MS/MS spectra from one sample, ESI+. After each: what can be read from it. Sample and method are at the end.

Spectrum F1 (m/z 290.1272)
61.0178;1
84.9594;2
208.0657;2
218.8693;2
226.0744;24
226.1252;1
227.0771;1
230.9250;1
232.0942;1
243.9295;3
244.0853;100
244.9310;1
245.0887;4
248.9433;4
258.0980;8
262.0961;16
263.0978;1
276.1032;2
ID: Precursor loses C2H4 to 262.0961, C2H6O to 244.0853. Formula: undetermined. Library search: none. Retention time: 7.2 min.

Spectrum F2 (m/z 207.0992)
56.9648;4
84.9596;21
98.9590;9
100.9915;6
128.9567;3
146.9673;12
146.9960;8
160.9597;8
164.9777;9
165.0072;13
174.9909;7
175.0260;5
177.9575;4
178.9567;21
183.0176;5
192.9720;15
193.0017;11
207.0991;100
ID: Ion formula C10H16NaO3+; adduct and structure open. Another ion of the same compound would help confirm this. Retention time: 7.2 min.

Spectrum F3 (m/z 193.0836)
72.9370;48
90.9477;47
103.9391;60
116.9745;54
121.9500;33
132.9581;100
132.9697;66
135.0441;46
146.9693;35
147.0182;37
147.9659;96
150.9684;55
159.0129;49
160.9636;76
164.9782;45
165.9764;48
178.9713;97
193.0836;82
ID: Ion formula probably C9H14NaO3+. Another ion of the same compound would help confirm this. Some main peaks are unassigned, so the spectrum may be mixed. Retention time: 7.2 min.

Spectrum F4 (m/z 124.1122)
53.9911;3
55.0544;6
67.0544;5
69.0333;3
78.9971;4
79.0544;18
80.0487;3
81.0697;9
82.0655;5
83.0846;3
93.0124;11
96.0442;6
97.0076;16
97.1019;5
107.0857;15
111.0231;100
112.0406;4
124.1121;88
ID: Ion formula C8H14N+; adduct and structure open. May be an in-source fragment. Retention time: 7.2 min.

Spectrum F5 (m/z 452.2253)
81.0696;2
84.0807;50 C5H10N+
110.0959;5 C7H12N+
115.0386;2
120.0804;2
123.1168;20 C9H15+
124.1203;1
133.0479;1
166.1589;29 C11H20N+
167.1611;2
242.1382;2
266.1222;1
298.2009;100 C16H28NO4+
299.2057;7
320.1806;2
452.2244;42 C21H35NNaO8+ precursor
ID: Tentatively COC(=O)CCC(=O)OCCN1C(C)(C)CC(OC(=O)CCC(=O)OC)CC1(C)C (C21H35NO8, [M+Na]+). (p = 0.52). Retention time: 7.2 min.
Ranked candidates for C21H35NO8 [M+Na]+: COC(=O)CCC(=O)OCCN1C(C)(C)CC(OC(=O)CCC(=O)OC)CC1(C)C, p=0.52; something else, p=0.48

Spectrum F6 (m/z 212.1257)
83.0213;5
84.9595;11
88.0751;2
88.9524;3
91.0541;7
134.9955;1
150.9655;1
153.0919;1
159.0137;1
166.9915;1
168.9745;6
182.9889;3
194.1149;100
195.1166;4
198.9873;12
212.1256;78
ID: Precursor loses H2O to 194.1149. Ranked ion formulas (unconfirmed): C9H19NNaO3+, score 0.25. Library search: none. Retention time: 7.2 min.

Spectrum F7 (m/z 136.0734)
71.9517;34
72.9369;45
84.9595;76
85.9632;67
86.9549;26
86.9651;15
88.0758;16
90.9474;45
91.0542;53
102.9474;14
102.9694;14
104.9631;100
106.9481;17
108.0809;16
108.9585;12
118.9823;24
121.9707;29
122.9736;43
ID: Likely inorganic or metal-containing ion. (p = 0.80). Retention time: 7.2 min.

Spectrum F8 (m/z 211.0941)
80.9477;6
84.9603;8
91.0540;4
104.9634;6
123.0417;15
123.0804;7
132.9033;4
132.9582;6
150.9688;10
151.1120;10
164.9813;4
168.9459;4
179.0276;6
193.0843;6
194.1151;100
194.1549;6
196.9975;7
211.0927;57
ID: Ion formula probably C9H16NaO4+. The call may need more than this one scan. Some main peaks are unassigned, so the spectrum may be mixed. Retention time: 7.2 min.

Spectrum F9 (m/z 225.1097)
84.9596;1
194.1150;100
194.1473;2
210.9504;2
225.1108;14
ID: Ion formula C10H18NaO4+; adduct and structure open. This scan alone may not settle the call. Some main peaks are unassigned, so the spectrum may be mixed. Retention time: 7.2 min.

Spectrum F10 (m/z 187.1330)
67.0543;41 C5H7+
80.9447;7
81.0697;5 C6H9+
83.0854;6 C6H11+
95.0856;7 C7H11+
109.1011;100 C8H13+
113.0188;8
116.9661;9
119.0856;8 C9H11+
130.9815;5
137.0959;7 C9H13O+
140.9410;5
141.0136;18
144.9972;10
155.1065;14 C9H15O2+
159.9845;5
172.9919;24
173.1170;34 C9H17O3+
ID: Likely formula C10H18O3 ([M+H]+, ion C10H19O3+). (p = 0.87). Retention time: 7.3 min.
Ranked candidates for C10H18O3 [M+H]+: Methyl 9-oxononanoate, COC(=O)CCCCCCCC=O, p=0.11; methyl 8-oxononanoate, COC(=O)CCCCCCC(C)=O, p=0.05; something else, p=0.84

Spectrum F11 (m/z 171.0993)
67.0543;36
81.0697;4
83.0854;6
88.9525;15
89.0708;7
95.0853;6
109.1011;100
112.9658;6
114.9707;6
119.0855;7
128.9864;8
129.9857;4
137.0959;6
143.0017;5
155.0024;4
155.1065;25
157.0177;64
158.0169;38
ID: Formula: undetermined. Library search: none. Retention time: 7.3 min.

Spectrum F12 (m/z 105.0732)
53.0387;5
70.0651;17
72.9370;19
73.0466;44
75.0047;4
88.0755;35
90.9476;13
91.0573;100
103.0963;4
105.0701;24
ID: Precursor loses CH4O to 73.0466. Formula: undetermined. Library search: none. Retention time: 7.3 min.

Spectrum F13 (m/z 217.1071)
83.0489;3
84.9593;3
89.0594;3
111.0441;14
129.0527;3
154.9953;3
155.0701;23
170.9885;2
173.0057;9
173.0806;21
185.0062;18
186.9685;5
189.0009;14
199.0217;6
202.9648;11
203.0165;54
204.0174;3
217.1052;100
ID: Formula: undetermined. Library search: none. Retention time: 7.3 min.

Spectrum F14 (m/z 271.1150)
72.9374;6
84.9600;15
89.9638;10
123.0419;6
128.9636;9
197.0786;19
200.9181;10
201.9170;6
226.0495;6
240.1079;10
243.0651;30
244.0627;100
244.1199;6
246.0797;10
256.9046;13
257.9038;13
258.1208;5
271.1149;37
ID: Ion formula probably C11H20NaO6+. The call may need more than this one scan. Some main peaks are unassigned, so the spectrum may be mixed. Retention time: 7.3 min.

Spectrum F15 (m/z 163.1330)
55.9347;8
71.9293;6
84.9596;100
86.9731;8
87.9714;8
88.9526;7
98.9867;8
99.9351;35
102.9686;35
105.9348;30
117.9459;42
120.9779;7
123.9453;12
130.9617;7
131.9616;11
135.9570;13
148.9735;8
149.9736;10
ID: Likely inorganic or metal-containing ion. (p = 0.80). Retention time: 7.3 min.

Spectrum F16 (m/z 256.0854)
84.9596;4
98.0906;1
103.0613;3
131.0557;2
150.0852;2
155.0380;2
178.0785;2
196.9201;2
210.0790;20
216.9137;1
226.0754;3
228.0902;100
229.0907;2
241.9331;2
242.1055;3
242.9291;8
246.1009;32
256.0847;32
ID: Precursor loses CO to 228.0902, CH2O2 to 210.0790. Formula: undetermined. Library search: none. Retention time: 7.3 min.

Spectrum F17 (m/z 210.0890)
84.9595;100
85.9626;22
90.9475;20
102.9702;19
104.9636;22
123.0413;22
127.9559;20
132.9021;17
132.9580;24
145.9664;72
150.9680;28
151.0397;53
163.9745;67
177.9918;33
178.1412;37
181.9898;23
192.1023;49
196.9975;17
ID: Ion formula C9H17KNO2+; adduct and structure open. Another ion of the same compound would help confirm this. Some main peaks are unassigned, so the spectrum may be mixed. Retention time: 7.3 min.

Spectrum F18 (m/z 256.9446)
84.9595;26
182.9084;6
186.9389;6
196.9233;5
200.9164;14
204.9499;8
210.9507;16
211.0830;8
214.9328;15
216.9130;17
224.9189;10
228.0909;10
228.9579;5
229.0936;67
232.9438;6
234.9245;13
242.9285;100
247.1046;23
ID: Likely inorganic or metal-containing ion. (p = 0.80). Retention time: 7.3 min.

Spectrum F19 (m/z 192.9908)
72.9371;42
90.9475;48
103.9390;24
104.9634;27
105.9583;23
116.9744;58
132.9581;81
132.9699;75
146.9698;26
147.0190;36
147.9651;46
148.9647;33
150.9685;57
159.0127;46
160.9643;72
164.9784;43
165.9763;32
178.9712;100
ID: Likely inorganic or metal-containing ion. (p = 0.80). Retention time: 7.3 min.

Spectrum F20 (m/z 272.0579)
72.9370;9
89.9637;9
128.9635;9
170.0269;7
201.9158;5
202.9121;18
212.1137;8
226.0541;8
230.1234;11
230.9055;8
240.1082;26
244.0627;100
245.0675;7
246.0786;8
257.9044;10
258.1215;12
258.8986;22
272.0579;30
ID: Likely iron adduct ion: FeC10H18NO4+. (p = 0.57). Retention time: 7.3 min.

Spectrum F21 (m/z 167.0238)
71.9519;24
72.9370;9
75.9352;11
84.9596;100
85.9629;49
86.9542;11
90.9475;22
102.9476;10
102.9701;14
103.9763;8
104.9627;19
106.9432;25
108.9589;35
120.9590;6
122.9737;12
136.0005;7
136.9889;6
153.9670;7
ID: Likely inorganic or metal-containing ion. (p = 0.80). Retention time: 7.3 min.

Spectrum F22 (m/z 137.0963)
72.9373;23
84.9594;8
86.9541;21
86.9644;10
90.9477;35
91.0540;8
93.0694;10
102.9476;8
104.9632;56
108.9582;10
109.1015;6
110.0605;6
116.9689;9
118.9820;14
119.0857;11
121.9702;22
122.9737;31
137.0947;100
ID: Ion formula probably C9H13O+. The call may need more than this one scan. Retention time: 7.3 min.

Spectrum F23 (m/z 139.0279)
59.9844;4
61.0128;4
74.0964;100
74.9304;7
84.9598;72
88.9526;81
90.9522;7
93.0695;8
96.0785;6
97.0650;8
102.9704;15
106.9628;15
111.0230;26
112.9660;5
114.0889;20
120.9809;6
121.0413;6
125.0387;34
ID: Formula: undetermined. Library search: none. Retention time: 7.3 min.

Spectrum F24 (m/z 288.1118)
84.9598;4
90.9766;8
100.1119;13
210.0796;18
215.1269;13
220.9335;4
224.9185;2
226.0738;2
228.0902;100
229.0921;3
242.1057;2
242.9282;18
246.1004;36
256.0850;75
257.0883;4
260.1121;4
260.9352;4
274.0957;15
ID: Precursor loses CH4O to 256.0850, C2H2O to 246.1004, C2H4O2 to 228.0902. Formula: undetermined. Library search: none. Retention time: 7.3 min.

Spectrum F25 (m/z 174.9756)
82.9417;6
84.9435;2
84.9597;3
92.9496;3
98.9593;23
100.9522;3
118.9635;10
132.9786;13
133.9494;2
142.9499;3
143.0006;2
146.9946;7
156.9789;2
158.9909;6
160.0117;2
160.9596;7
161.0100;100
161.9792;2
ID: Likely inorganic or metal-containing ion. (p = 0.80). Retention time: 7.3 min.

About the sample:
Organism: Mus musculus
Mass spectrometer: Q Exactive HF
Sample: material: pancreatic islets
Dataset: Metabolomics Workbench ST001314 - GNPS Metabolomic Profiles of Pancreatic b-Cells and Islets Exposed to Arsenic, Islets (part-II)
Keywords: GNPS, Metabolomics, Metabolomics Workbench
